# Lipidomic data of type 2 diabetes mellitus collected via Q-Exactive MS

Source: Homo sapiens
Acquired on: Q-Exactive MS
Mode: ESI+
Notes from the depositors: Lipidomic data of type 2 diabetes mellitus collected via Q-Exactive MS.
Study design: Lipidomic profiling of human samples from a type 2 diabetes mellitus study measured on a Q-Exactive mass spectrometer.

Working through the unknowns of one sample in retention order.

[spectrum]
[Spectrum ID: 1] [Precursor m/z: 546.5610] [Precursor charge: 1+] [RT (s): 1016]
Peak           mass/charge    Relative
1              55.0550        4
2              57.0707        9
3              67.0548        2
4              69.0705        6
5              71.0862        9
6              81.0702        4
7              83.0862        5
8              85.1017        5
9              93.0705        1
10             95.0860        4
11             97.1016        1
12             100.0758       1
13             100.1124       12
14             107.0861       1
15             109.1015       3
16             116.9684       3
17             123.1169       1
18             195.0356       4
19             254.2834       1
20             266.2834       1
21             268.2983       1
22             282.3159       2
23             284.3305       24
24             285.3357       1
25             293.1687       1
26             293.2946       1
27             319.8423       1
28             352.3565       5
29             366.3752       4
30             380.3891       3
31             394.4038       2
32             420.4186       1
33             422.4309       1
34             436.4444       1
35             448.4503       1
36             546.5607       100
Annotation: Likely formula C37H71NO ([M+H]+, ion C37H72NO+). Estimated probability 0.91.
Peak assignments: m/z 546.5607 C37H72NO+ precursor; m/z 380.3891 C25H50NO+; m/z 366.3752 C24H48NO+; m/z 282.3159 C19H40N+; m/z 109.1015 C8H13+; m/z 100.1124 C6H14N+; m/z 95.0860 C7H11+; m/z 85.1017 C6H13+; m/z 83.0862 C6H11+; m/z 81.0702 C6H9+; m/z 71.0862 C5H11+; m/z 69.0705 C5H9+; m/z 67.0548 C5H7+; m/z 57.0707 C4H9+; m/z 55.0550 C4H7+

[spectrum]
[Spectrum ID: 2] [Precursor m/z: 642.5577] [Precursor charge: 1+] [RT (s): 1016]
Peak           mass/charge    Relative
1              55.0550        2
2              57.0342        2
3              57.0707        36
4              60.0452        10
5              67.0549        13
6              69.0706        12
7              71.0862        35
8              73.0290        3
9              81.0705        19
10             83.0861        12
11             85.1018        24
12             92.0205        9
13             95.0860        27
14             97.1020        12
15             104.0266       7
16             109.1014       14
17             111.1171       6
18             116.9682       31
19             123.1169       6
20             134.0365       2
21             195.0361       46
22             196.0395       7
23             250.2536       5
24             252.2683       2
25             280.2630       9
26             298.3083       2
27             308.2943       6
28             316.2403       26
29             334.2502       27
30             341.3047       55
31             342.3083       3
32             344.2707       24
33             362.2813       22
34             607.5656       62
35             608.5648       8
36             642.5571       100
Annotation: Low-mass fragments fit 123.1169 C9H15+, 111.1171 C8H15+, 109.1014 C8H13+, 97.1020 C7H13+, 95.0860 C7H11+, 85.1018 C6H13+, 83.0861 C6H11+, 81.0705 C6H9+, 71.0862 C5H11+, 69.0706 C5H9+, 67.0549 C5H7+.

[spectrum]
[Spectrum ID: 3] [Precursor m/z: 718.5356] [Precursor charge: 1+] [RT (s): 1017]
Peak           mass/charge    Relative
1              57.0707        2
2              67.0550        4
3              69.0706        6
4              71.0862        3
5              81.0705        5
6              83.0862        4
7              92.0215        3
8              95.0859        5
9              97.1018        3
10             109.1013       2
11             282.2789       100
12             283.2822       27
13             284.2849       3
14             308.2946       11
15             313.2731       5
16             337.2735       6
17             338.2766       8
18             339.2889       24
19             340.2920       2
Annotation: Best ion formula, uncertain: C39H77NO8P+.

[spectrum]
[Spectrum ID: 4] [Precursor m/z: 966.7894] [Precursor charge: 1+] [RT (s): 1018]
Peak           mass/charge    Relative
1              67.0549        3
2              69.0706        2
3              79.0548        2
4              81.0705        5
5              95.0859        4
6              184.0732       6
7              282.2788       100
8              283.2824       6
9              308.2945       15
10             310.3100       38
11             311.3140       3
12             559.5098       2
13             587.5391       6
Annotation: Best ion formula, uncertain: C57H109NO8P+.

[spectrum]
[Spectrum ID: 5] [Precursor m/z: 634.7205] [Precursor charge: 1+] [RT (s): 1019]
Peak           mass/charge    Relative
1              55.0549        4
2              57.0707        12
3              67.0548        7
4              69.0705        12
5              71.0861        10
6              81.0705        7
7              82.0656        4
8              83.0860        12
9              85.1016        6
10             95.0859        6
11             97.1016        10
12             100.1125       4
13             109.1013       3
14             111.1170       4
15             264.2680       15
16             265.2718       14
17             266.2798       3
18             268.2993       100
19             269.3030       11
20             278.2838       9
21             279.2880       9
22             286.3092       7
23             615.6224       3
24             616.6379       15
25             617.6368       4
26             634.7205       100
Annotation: Low-mass fragments fit 97.1016 C7H13+, 95.0859 C7H11+, 85.1016 C6H13+, 83.0860 C6H11+, 81.0705 C6H9+, 71.0861 C5H11+, 69.0705 C5H9+, 67.0548 C5H7+.

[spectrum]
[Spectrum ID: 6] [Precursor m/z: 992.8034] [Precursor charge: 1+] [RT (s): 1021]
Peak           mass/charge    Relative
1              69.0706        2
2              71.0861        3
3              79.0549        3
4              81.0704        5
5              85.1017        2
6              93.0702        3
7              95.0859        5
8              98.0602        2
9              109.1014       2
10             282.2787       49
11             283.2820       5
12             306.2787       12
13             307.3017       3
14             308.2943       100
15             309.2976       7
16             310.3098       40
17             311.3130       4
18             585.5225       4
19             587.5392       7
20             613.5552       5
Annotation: Best ion formula, uncertain: C59H111NO8P+. This ion alone may not settle the call.

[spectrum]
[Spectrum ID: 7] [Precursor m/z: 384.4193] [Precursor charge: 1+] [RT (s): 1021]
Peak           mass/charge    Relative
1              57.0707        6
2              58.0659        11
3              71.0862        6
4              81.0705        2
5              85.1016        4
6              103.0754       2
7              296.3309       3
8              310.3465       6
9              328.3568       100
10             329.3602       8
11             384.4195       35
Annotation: Ion formula C25H54NO+; adduct and structure open.

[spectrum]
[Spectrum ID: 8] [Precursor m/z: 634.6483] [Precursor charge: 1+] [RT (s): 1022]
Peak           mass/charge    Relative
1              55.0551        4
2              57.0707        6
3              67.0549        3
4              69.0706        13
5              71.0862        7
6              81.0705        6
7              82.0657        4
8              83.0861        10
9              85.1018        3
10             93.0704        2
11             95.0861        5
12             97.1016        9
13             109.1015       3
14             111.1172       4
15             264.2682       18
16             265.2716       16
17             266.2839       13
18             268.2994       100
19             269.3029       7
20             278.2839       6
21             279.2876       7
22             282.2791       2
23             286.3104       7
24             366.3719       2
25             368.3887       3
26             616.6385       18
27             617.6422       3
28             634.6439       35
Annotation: Ion formula C42H84NO2+; adduct and structure open.
